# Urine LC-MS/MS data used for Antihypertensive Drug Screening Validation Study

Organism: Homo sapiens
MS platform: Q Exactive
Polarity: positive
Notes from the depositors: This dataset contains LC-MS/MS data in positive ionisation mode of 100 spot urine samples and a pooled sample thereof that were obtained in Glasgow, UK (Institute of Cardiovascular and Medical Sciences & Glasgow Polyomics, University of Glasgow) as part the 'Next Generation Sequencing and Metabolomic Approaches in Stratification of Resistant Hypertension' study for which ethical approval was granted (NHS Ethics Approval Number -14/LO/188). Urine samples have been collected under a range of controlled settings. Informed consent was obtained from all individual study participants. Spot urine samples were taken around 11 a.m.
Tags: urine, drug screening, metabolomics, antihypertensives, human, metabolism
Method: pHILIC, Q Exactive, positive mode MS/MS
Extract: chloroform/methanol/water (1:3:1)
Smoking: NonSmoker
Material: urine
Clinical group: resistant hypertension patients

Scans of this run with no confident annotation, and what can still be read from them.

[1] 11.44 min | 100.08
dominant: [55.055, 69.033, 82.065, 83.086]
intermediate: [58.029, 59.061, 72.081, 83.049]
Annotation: No formula scored well. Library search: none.

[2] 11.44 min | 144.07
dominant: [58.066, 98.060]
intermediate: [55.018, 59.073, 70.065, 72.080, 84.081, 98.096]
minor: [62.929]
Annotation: Low-mass fragments fit 98.096 C6H12N+, 84.081 C5H10N+, 72.080 C4H10N+, 70.065 C4H8N+. No formula scored well. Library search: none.

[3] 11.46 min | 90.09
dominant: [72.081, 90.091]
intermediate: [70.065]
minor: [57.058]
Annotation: Low-mass fragments fit 72.081 C4H10N+. No formula scored well. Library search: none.

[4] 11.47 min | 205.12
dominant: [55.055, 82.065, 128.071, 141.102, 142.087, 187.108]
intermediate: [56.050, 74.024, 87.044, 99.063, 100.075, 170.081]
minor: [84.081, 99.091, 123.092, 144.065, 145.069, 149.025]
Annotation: Low-mass fragments fit 142.087 C7H12NO2+, 141.102 C7H13N2O+, 100.075 C5H10NO+, 87.044 C4H7O2+, 82.065 C5H8N+, 74.024 C2H4NO2+, 56.050 C3H6N+, 55.055 C4H7+. No formula scored well. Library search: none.

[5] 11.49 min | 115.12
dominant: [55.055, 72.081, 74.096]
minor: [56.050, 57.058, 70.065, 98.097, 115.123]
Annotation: No formula scored well. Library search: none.

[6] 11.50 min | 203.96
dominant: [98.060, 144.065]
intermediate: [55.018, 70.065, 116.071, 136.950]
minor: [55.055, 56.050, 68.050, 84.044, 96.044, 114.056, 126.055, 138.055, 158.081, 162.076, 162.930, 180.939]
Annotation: No formula scored well. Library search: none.

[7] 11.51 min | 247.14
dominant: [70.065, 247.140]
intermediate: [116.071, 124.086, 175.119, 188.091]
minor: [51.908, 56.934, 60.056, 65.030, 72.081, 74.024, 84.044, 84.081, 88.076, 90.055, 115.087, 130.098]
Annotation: Low-mass fragments fit 116.071 C5H10NO2+, 115.087 C5H11N2O+, 90.055 C3H8NO2+, 88.076 C4H10NO+, 84.044 C4H6NO+, 74.024 C2H4NO2+, 72.081 C4H10N+, 70.065 C4H8N+. No formula scored well. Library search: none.

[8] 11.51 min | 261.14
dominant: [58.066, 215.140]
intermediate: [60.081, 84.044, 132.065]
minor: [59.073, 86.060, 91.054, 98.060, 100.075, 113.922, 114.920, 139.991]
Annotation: Low-mass fragments fit 91.054 C7H7+, 86.060 C4H8NO+, 60.081 C3H10N+, 58.066 C3H8N+. No formula scored well. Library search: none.

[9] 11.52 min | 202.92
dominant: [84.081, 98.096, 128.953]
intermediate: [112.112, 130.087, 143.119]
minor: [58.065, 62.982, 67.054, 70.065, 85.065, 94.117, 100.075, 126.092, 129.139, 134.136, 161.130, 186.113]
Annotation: No formula scored well. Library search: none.

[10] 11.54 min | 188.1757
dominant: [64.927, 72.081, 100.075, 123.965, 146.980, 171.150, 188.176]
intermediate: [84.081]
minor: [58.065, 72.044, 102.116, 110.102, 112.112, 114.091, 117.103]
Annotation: Low-mass fragments fit 171.150 C9H19N2O+, 117.103 C5H13N2O+, 114.091 C6H12NO+, 112.112 C7H14N+, 100.075 C5H10NO+, 84.081 C5H10N+, 72.081 C4H10N+, 58.065 C3H8N+. No formula scored well. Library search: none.

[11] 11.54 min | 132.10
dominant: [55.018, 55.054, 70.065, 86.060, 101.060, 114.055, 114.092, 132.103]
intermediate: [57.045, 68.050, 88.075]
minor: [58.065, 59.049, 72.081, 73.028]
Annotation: Low-mass fragments fit 101.060 C5H9O2+, 88.075 C4H10NO+, 86.060 C4H8NO+, 73.028 C3H5O2+, 70.065 C4H8N+, 58.065 C3H8N+, 57.045 C2H5N2+, 55.054 C4H7+. No formula scored well. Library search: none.

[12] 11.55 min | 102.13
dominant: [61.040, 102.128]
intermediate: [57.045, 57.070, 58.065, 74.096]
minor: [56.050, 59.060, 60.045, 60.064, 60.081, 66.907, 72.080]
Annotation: Low-mass fragments fit 58.065 C3H8N+. No formula scored well. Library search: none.

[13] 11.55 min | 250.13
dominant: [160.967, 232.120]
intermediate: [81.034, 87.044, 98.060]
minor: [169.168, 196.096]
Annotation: Low-mass fragments fit 98.060 C5H8NO+, 87.044 C4H7O2+. No formula scored well. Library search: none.

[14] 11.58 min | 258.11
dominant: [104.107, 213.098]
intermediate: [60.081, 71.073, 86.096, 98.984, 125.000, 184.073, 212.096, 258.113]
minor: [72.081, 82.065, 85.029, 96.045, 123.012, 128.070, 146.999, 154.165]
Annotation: Low-mass fragments fit 104.107 C5H14NO+, 86.096 C5H12N+, 60.081 C3H10N+. No formula scored well. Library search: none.

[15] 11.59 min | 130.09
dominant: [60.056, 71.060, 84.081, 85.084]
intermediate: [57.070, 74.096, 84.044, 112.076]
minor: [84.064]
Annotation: No formula scored well. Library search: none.
